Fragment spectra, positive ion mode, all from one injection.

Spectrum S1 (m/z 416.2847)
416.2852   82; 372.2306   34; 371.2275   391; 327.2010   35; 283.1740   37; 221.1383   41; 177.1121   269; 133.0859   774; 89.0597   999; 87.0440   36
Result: Fragments: 371.2275 C16H35O9+, 89.0597 C4H9O2+. Ion C18H42NO9+, likely [M+NH4]+ of C18H38O9; structure open. Confidence 0.84. Elutes at 107 s.
Structure candidates for C18H38O9 [M+NH4]+, most likely first: 3,6,9,12,15,18,21,24-octaoxahexacosan-1-ol, CCOCCOCCOCCOCCOCCOCCOCCOCCO: 0.41; something else: 0.59

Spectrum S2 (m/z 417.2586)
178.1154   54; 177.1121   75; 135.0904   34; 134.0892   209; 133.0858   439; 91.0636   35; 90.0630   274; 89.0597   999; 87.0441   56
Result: [M+H]+ of C18H38O10, probably Nonaethylene glycol, OCCOCCOCCOCCOCCOCCOCCOCCOCCO. What was isolated is the M+2 isotope of that ion. Confidence 0.74. Elutes at 113 s.

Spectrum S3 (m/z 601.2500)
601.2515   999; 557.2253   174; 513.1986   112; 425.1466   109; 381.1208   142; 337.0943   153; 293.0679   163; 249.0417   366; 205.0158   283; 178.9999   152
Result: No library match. Formula: undetermined. Elutes at 127 s.

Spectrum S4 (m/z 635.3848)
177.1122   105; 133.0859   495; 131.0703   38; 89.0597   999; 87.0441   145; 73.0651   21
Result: Main product ions: 89.0597 C4H9O2+, 87.0441 C4H7O2+. [M+H]+ of C28H58O15, probably HO-PEG14-OH, OCCOCCOCCOCCOCCOCCOCCOCCOCCOCCOCCOCCOCCOCCO. Confidence 0.83. Elutes at 132 s.
Structure candidates for C28H58O15 [M+H]+, most likely first: HO-PEG14-OH, OCCOCCOCCOCCOCCOCCOCCOCCOCCOCCOCCOCCOCCOCCO: 0.83; something else: 0.17

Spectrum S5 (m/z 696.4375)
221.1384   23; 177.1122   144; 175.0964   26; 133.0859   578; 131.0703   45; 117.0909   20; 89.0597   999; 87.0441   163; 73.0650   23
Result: Assigned ions: 177.1122 C8H17O4+, 131.0703 C6H11O3+, 89.0597 C4H9O2+, 87.0441 C4H7O2+. [M+NH4]+ of C30H62O16, probably HO-PEG15-OH, OCCOCCOCCOCCOCCOCCOCCOCCOCCOCCOCCOCCOCCOCCOCCO. Confidence 0.89. Elutes at 134 s.
Structure candidates for C30H62O16 [M+NH4]+, most likely first: HO-PEG15-OH, OCCOCCOCCOCCOCCOCCOCCOCCOCCOCCOCCOCCOCCOCCOCCO: 0.89; something else: 0.11

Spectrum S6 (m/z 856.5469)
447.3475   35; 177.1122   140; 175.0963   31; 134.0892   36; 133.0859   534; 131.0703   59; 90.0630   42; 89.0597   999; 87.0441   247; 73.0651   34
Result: Fragments: 177.1122 C8H17O4+, 131.0703 C6H11O3+, 89.0597 C4H9O2+, 87.0441 C4H7O2+. Ion formula probably C38H82NO19+. Confidence 0.66. Elutes at 142 s.
Structure candidates for C38H78O19 [M+NH4]+, most likely first: CCC(CO)(COCCOCCOCCOCCOCCOCCOCCOCCO)COCCOCCOCCOCCOCCOCCOCCOCCO (in silico): 0.08; OCCOCCOCCOCCOCCOCCOCCOCCOCCCCOCCOCCOCCOCCOCCOCCOCCOCCOCCO: 0.04; something else: 0.88

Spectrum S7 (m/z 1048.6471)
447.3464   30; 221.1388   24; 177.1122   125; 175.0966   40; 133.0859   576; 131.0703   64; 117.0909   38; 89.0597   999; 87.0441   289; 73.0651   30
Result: Assigned ions: 177.1122 C8H17O4+, 131.0703 C6H11O3+, 89.0597 C4H9O2+, 87.0441 C4H7O2+. [M+NH4]+ of C46H94O24; best candidate, uncertain: OCCOCCOCCOCCOCCOCCOCCOCCOCCOCCOCCOCCOCCOCCOCCOCCOCCOCCOCCOCCOCCOCCOCCO. Confidence 0.67. Elutes at 151 s.
Structure candidates for C46H94O24 [M+NH4]+, most likely first: OCCOCCOCCOCCOCCOCCOCCOCCOCCOCCOCCOCCOCCOCCOCCOCCOCCOCCOCCOCCOCCOCCOCCO: 0.67; something else: 0.33

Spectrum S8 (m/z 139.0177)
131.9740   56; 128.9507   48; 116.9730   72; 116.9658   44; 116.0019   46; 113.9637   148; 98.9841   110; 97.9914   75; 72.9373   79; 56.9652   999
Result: Reads as inorganic or metal-containing ion. Confidence 0.80. Elutes at 160 s.

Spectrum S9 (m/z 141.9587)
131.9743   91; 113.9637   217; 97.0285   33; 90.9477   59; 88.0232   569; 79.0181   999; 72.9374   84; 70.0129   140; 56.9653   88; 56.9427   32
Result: Reads as inorganic or metal-containing ion. This scan alone may not settle the call. Confidence 0.78. Elutes at 162 s.

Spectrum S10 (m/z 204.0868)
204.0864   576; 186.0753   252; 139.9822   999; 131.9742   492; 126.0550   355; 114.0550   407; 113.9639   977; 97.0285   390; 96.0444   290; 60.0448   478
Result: Fragments: 186.0753 C8H12NO4+, 126.0550 C6H8NO2+, 114.0550 C5H8NO2+, 97.0285 C5H5O2+, 96.0444 C5H6NO+, 60.0448 C2H6NO+. Ion formula probably C8H14NO5+. Elutes at 168 s.

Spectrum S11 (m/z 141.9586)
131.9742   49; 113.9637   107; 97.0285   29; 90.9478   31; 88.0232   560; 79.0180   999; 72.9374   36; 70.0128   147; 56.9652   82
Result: Reads as inorganic or metal-containing ion. This scan alone may not settle the call. Confidence 0.78. Elutes at 185 s.

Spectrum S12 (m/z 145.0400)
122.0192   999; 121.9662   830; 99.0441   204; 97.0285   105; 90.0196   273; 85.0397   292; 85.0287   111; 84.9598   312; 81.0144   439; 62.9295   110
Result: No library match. Formula: undetermined. Elutes at 194 s.

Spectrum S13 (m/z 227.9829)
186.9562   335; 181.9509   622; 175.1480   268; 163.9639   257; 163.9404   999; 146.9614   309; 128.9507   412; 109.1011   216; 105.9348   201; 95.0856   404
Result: Reads as iron adduct ion (FeC6H8N2O4+). Confidence 0.84. Elutes at 194 s.

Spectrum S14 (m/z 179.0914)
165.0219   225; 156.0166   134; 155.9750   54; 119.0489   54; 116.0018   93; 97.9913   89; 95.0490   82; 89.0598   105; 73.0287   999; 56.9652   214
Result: Ion formula probably C7H15O5+. Confidence 0.63. Elutes at 200 s.
Structure candidates for C7H14O5 [M+H]+, most likely first: 2-[2-(2-hydroxyethoxy)ethoxy]ethyl formate, O=COCCOCCOCCO: 0.40; something else: 0.60

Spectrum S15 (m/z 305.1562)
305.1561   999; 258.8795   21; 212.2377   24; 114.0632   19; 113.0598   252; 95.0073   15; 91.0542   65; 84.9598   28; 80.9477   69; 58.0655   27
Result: [M+Na]+ of C12H26O7; best candidate, uncertain: Hexaethylene glycol, OCCOCCOCCOCCOCCOCCO. This ion alone may not settle the call. Confidence 0.59. Elutes at 207 s.

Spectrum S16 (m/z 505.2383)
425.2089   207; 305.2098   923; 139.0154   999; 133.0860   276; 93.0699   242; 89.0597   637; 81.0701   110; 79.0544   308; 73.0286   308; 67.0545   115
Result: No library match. Formula: undetermined. Fragments with one fitting formula: 89.0597 C4H9O2+, 79.0544 C6H7+, 73.0286 C3H5O2+. Elutes at 210 s.

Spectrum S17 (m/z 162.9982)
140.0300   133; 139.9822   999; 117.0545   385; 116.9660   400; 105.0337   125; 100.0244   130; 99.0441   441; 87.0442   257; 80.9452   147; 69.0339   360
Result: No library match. Formula: undetermined. Elutes at 211 s.

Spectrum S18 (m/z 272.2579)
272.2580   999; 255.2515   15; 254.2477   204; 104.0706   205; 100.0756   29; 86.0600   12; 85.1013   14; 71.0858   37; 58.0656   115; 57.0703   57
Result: Fragment formulas: 254.2477 C16H32NO+, 104.0706 C4H10NO2+, 100.0756 C5H10NO+, 71.0858 C5H11+, 58.0656 C3H8N+, 57.0703 C4H9+. [M+H]+ of C16H33NO2; a weak lead is 2-(Dodecyldimethylammonio)acetate, CCCCCCCCCCCC[N+](C)(C)CC(=O)[O-] or something close to it. Confidence 0.70. Elutes at 214 s.
Structure candidates for C16H33NO2 [M+H]+, most likely first: 2-(Dodecyldimethylammonio)acetate, CCCCCCCCCCCC[N+](C)(C)CC(=O)[O-]: 0.70; something else: 0.30

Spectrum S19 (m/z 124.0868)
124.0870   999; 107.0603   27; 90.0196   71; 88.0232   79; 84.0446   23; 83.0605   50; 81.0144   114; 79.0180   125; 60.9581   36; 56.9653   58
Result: Assigned ions: 107.0603 C6H7N2+, 83.0605 C4H7N2+. The ion is C6H10N3+. Elutes at 215 s.

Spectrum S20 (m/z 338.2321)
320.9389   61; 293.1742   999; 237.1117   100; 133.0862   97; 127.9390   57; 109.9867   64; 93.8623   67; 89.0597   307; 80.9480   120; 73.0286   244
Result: Fragment formulas: 293.1742 C17H25O4+, 237.1117 C13H17O4+, 109.9867 C4NO3+, 73.0286 C3H5O2+. Ion formula probably C19H32NO4+. Confidence 0.80. Elutes at 222 s.

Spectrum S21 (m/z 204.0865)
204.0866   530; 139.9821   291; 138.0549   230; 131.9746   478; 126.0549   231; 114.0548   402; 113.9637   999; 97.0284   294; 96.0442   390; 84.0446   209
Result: Fragments: 138.0549 C7H8NO2+, 126.0549 C6H8NO2+, 114.0548 C5H8NO2+, 97.0284 C5H5O2+, 96.0442 C5H6NO+, 84.0446 C4H6NO+. Ion formula probably C8H14NO5+. Confidence 0.82. Elutes at 222 s.

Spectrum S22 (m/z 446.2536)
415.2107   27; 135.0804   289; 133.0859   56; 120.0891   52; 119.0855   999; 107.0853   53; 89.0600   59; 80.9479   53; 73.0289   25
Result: Fragment formulas: 135.0804 C9H11O+, 119.0855 C9H11+, 107.0853 C8H11+. Ion C25H36NO6+, likely [M+NH4]+ of C25H32O6; structure open. Confidence 0.88. Elutes at 233 s.
Structure candidates for C25H32O6 [M+NH4]+, most likely first: Cc1ccc(C2OC(C(O)CO)C3OC(c4ccc(C)c(C)c4)OC(C)C3O2)cc1C: 0.13; Cc1ccc(C2OC3COC(c4ccc(C(C)C)cc4)OC3C(C(O)CO)O2)cc1C: 0.09; Cc1ccc(C2OCC3OC(c4ccc(C(C)C)cc4)OC(C(O)CO)C3O2)cc1C: 0.05; something else: 0.73

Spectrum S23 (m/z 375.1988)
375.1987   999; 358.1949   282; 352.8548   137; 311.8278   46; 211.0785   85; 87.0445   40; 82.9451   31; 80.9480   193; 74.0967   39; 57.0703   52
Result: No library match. Formula: undetermined. Fragments with one fitting formula: 87.0445 C4H7O2+, 74.0967 C4H12N+, 57.0703 C4H9+. Elutes at 235 s.

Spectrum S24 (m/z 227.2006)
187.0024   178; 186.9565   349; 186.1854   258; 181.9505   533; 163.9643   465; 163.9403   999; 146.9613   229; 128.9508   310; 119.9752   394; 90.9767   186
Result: Ion C14H27O2+, likely [M+H]+ of C14H26O2; structure open. Much of the strong signal is not assigned to this ion. Elutes at 235 s.

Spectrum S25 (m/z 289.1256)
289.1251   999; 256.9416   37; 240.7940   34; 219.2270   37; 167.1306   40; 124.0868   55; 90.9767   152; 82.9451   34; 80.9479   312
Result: Reads as inorganic or metal-containing ion. This scan alone may not settle the call. Confidence 0.78. Elutes at 247 s.

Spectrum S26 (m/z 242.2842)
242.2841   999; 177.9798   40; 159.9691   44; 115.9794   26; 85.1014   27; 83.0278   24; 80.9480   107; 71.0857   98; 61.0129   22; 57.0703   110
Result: Fragments: 71.0857 C5H11+, 57.0703 C4H9+. The ion is C16H36N+. Elutes at 254 s.

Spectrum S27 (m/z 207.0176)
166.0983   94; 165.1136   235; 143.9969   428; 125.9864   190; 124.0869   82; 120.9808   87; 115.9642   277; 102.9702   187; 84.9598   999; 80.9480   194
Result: Reads as inorganic or metal-containing ion. Confidence 0.80. Elutes at 259 s.

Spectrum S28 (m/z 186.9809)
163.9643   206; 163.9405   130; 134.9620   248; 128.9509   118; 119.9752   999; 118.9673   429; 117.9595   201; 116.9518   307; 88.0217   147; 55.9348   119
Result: Reads as inorganic or metal-containing ion. Confidence 0.80. Elutes at 269 s.

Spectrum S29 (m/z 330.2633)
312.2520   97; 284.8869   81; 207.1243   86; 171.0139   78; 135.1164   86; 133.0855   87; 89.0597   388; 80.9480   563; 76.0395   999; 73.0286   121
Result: Fragments: 76.0395 C2H6NO2+, 73.0286 C3H5O2+. [M+H]+ of C18H35NO4; a weak lead is 3-hydroxyhexadecanoyl glycine, CCCCCCCCCCCCCC(O)CC(=O)NCC(=O)O or something close to it. Confidence 0.53. Elutes at 271 s.
Structure candidates for C18H35NO4 [M+H]+, most likely first: 3-hydroxyhexadecanoyl glycine, CCCCCCCCCCCCCC(O)CC(=O)NCC(=O)O: 0.18; something else: 0.82

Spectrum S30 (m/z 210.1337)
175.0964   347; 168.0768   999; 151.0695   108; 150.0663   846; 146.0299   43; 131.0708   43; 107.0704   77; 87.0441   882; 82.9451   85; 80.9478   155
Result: Peaks explained: 175.0964 C8H15O4+, 131.0708 C6H11O3+, 107.0704 C4H11O3+, 87.0441 C4H7O2+. Ion C8H20NO5+, likely [M+NH4]+ of C8H16O5; structure open. Much of the strong signal is not assigned to this ion. Elutes at 274 s.

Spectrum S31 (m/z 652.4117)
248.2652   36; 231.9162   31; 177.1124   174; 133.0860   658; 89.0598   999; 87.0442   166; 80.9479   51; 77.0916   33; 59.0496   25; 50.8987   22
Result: Peaks explained: 177.1124 C8H17O4+, 89.0598 C4H9O2+. [M+NH4]+ of C28H58O15, probably HO-PEG14-OH, OCCOCCOCCOCCOCCOCCOCCOCCOCCOCCOCCOCCOCCOCCO. Confidence 0.85. Elutes at 289 s.
Structure candidates for C28H58O15 [M+NH4]+, most likely first: HO-PEG14-OH, OCCOCCOCCOCCOCCOCCOCCOCCOCCOCCOCCOCCOCCOCCO: 0.85; something else: 0.15

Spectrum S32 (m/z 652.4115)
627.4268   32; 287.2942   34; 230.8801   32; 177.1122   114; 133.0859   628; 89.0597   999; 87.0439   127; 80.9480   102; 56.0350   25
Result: Peaks explained: 177.1122 C8H17O4+, 89.0597 C4H9O2+, 87.0439 C4H7O2+. [M+NH4]+ of C28H58O15, probably HO-PEG14-OH, OCCOCCOCCOCCOCCOCCOCCOCCOCCOCCOCCOCCOCCOCCO. Likely class: Organooxygen compounds. Confidence 0.85. Elutes at 321 s.
Structure candidates for C28H58O15 [M+NH4]+, most likely first: HO-PEG14-OH, OCCOCCOCCOCCOCCOCCOCCOCCOCCOCCOCCOCCOCCOCCO: 0.85; something else: 0.15

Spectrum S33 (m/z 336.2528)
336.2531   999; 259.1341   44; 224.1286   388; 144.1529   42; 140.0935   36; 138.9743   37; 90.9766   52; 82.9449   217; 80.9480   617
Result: Ion formula probably C20H34NO3+. This scan alone may not settle the call. Elutes at 322 s.

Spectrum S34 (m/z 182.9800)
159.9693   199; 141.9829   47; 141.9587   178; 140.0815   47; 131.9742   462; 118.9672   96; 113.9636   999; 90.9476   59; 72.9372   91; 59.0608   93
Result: Reads as inorganic or metal-containing ion. Confidence 0.80. Elutes at 334 s.

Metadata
Source given for the study: environmental samples
MS platform: Q Exactive
Preparation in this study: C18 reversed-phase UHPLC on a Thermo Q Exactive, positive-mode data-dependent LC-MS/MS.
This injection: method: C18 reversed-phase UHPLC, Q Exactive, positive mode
Dataset: EMP 500 Metabolomics
Keywords: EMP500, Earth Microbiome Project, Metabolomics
